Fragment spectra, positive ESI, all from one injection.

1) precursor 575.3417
strong (> 10 %): 227.1272 [C12H19O4+], 171.1017 [C9H15O3+], 125.0972, 387.2394 [C20H35O7+], 135.0816, 369.2256 [C20H33O6+], 415.2303 [C21H35O8+], 153.0920, 388.2343, 573.3356, 172.1049, 107.0839, 557.3400, 363.2147, 435.2385, 397.2206 [C21H33O7+], 461.2481, 399.2375 [C21H35O7+], 277.1759, 365.1419 [C15H25O10+], 245.1399, 539.3207 [C29H47O9+ (loss of 2 H2O)]
Annotation?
Tentative composition C29H51O11+. tR 5.0 min.

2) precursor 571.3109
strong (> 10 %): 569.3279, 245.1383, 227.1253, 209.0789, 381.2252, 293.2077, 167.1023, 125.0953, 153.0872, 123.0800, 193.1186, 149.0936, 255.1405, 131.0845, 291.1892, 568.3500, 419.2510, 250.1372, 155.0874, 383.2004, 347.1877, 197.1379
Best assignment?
Tentative composition C29H47O11+. Another ion of the same compound would help confirm this. tR 4.9 min.

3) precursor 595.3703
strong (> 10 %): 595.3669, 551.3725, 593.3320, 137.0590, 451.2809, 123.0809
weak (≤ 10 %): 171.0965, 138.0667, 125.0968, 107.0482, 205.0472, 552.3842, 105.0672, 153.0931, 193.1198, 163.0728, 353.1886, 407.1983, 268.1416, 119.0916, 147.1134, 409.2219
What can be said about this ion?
Fragments with one fitting formula: 125.0968 C8H13O+, 123.0809 C8H11O+. tR 5.1 min.

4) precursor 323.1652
strong (> 10 %): 161.0606 [C10H9O2+], 115.0554, 176.0824 [C11H12O2+•], 133.0648 [C9H9O+], 131.0495 [C9H7O+], 105.0691 [C8H9+], 103.0536 [C8H7+], 145.0650 [C10H9O+], 141.0691 [C11H9+], 107.0495 [C7H7O+], 159.0810 [C11H11O+], 171.0814 [C12H11O+], 201.0930, 144.0581, 116.0594, 151.0757 [C9H11O2+], 173.0590 [C11H9O2+], 128.0623 [C10H8+•], 146.0734 [C10H10O+•], 177.0871, 189.0890, 254.0916
What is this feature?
Tentative composition C21H23O3+. This scan alone may not settle the call. tR 5.2 min.

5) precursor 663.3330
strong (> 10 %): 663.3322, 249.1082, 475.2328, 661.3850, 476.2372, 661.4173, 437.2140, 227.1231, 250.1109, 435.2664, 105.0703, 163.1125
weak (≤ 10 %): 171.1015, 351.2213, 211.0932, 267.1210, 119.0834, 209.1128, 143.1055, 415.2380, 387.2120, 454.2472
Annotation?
Fragments with one fitting formula: 163.1125 C11H15O+, 105.0703 C8H9+. tR 5.4 min.

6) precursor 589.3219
strong (> 10 %): 227.1277 [C12H19O4+], 401.2176 [C20H33O8+], 213.1113 [C11H17O4+], 171.1008 [C9H15O3+], 383.2061 [C20H31O7+], 125.0948, 139.0752 [C8H11O2+], 228.1321, 587.3794, 571.3115 [C29H47O11+ (loss of H2O)], 415.2286, 397.2242 [C21H33O7+], 553.3039 [C29H45O10+ (loss of 2 H2O)], 153.0912 [C9H13O2+], 111.0784, 157.0866 [C8H13O3+], 365.2004, 161.0950 [C11H13O+], 245.1377 [C12H21O5+], 384.2082
weak (≤ 10 %): 571.3719, 191.1060 [C12H15O2+]
Annotation?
Tentative composition C29H49O12+. tR 5.0 min.

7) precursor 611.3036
strong (> 10 %): 611.3035 [C29H48NaO12+ precursor], 423.1988, 211.0940 [C9H16NaO4+], 437.2163
weak (≤ 10 %): 125.0961 [C8H13O+], 213.1087 [C9H18NaO4+], 227.1290 [C12H19O4+], 197.0781 [C8H14NaO4+], 424.1997, 97.1011 [C7H13+], 353.1895, 438.2178, 111.0884, 189.1106, 381.2241 [C19H34NaO6+], 212.0948, 153.0908 [C9H13O2+], 608.3530, 425.2628, 370.1870, 157.0869 [C8H13O3+], 267.1586 [C15H23O4+]
Identity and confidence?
Tentative composition C29H48NaO12+. tR 4.9 min.

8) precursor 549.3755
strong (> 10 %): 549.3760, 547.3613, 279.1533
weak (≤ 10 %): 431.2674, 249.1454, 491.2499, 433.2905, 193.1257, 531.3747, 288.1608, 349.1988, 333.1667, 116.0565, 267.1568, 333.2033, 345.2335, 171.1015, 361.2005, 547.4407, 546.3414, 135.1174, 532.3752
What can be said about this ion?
Tentative composition C32H53O7+. This scan alone may not settle the call. tR 4.9 min.

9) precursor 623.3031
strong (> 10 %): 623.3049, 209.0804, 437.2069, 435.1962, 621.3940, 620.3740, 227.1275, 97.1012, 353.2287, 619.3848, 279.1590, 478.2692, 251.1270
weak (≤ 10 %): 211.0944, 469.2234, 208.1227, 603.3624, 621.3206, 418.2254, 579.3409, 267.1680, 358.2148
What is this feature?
Fragments with one fitting formula: 97.1012 C7H13+. tR 5.0 min.

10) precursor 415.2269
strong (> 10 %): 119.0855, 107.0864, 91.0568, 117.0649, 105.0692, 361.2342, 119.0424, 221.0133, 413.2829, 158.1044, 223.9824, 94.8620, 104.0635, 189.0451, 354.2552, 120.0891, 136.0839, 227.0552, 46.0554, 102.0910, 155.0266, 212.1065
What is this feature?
Fragments with one fitting formula: 119.0855 C9H11+, 117.0649 C4H9N2O2+, 107.0864 C8H11+, 105.0692 C8H9+. tR 5.1 min.

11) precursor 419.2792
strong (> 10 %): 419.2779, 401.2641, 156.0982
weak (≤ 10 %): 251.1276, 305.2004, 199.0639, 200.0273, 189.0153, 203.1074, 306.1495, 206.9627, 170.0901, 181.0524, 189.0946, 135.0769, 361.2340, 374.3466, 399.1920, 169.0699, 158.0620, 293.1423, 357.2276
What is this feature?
Tentative composition C25H39O5+. tR 5.3 min.

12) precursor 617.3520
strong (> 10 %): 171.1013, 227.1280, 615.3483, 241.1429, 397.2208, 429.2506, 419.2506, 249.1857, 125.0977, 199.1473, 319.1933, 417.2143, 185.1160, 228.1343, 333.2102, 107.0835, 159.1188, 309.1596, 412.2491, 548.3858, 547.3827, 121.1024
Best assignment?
Tentative composition C31H53O12+. This scan alone may not settle the call. tR 5.2 min.

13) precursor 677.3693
strong (> 10 %): 677.3696 [C31H58NaO14+ precursor], 515.3184 [C25H48NaO9+], 675.4149
weak (≤ 10 %): 185.1315 [C14H17+], 191.1030 [C10H16NaO2+], 107.0824, 675.3676, 474.2629, 289.1865, 619.3900, 205.1248, 291.1584, 195.0984 [C9H16NaO3+], 163.1088 [C9H16NaO+], 366.2325, 145.1016 [C11H13+], 133.1031, 149.1308, 291.1939, 563.3348, 347.0998, 211.0963 [C11H15O4+]
Annotation?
Tentative composition C31H58NaO14+. This scan alone may not settle the call. tR 5.5 min.

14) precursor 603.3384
strong (> 10 %): 227.1284 [C12H19O4+], 171.1020 [C9H15O3+], 415.2328 [C21H35O8+], 397.2243 [C21H33O7+], 125.0956 [C8H13O+], 153.0904 [C9H13O2+], 416.2376, 245.1389 [C12H21O5+], 601.3715, 398.2227, 228.1328, 97.0997, 585.3265 [C30H49O11+ (loss of H2O)], 379.2097 [C21H31O6+], 567.3124 [C30H47O10+ (loss of 2 H2O)]
weak (≤ 10 %): 135.0815, 107.0860 [C8H11+], 549.3038 [C30H45O9+ (loss of 3 H2O)], 189.1114 [C9H17O4+], 98.1013, 121.0670, 213.1147
Best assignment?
Tentative composition C30H51O12+. tR 5.1 min.

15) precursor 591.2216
strong (> 10 %): 137.0593 [C8H9O2+], 205.0493 [C11H9O4+], 247.0603 [C13H11O5+], 189.0904 [C12H13O2+], 589.3663, 589.4027, 201.0553 [C12H9O3+], 589.3252, 129.0691 [C10H9+], 161.0593 [C10H9O2+], 151.0758 [C9H11O2+], 159.0822, 157.0658 [C11H9O+], 309.1631, 147.1170 [C11H15+], 122.0366 [C7H6O2+•], 588.3749, 277.1402 [C14H22NaO4+], 206.0523, 403.2249, 349.1991, 190.0217
Annotation?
Tentative composition C31H36NaO10+. This scan alone may not settle the call. tR 5.1 min.

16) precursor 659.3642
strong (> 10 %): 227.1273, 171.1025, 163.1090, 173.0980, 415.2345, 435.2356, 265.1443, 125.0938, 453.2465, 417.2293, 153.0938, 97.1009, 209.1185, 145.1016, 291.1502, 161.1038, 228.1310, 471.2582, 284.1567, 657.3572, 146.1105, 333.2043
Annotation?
Fragments with one fitting formula: 145.1016 C11H13+, 97.1009 C7H13+. tR 5.0 min.

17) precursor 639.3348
strong (> 10 %): 639.3373 [C31H52NaO12+ precursor], 451.2292 [C22H36NaO8+], 227.1295, 637.3240
weak (≤ 10 %): 211.0938 [C9H16NaO4+], 452.2278, 259.2044, 331.1863 [C18H28NaO4+], 335.2160, 636.3837, 139.1111 [C9H15O+], 225.1105 [C10H18NaO4+], 161.1026, 437.2098, 637.3801, 189.1263 [C13H17O+], 117.0707 [C9H9+], 121.1012 [C9H13+], 212.0968, 328.1903, 323.2186 [C17H32NaO4+], 329.1739
What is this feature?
Tentative composition C31H52NaO12+. Another ion of the same compound would help confirm this. tR 5.2 min.

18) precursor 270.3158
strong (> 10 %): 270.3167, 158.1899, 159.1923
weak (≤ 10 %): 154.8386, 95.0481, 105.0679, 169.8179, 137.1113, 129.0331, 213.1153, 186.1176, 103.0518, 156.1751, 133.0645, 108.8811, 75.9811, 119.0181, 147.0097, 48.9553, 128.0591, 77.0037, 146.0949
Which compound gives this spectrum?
Ion formula C18H40N+; adduct and structure open. tR 5.2 min.

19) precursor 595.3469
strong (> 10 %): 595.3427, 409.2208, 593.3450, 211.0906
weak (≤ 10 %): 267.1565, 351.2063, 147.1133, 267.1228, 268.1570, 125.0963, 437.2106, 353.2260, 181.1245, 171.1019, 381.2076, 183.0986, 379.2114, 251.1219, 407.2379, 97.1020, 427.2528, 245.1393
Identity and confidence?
Fragments with one fitting formula: 171.1019 C9H15O3+, 125.0963 C8H13O+, 97.1020 C7H13+. tR 5.0 min.

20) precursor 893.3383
strong (> 10 %): 177.0539 [C10H9O3+], 145.0287 [C9H5O2+], 137.0572, 149.0562, 178.0582, 316.2821, 117.0338 [C8H5O+], 157.1105, 175.0764, 247.0551
weak (≤ 10 %): 123.0797 [C8H11O+], 890.5538, 163.0793, 468.1981, 891.5212, 165.0574, 523.3055 [C32H43O6+], 491.2934 [C35H39O2+], 311.0939, 138.0659, 351.2184 [C20H31O5+], 307.1060
Annotation?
Tentative composition C50H53O15+. tR 4.9 min.

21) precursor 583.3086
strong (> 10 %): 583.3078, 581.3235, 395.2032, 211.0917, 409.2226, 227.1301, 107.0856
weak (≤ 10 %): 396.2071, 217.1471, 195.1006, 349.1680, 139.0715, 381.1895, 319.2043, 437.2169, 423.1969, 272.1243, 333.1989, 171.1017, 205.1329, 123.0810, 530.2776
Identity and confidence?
Tentative composition C28H48NaO11+. Another ion of the same compound would help confirm this. tR 4.9 min.

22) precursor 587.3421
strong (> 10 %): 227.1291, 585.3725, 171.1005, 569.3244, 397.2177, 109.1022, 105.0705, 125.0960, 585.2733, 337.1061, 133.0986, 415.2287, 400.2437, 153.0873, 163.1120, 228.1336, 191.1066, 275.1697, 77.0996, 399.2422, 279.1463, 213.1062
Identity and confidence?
Tentative composition C30H51O11+. The call may need more than this one scan. tR 5.4 min.

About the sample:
Source given for the study: Homo sapiens
MS platform: maXis
Preparation in this study: Swabs of laptop surface extracted and analysed by LC-MS/MS on a Bruker maXis instrument.
Study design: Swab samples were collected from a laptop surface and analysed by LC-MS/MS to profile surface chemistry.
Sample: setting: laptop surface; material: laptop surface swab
Data set: laptop v3
Tags: Laptop
Accession: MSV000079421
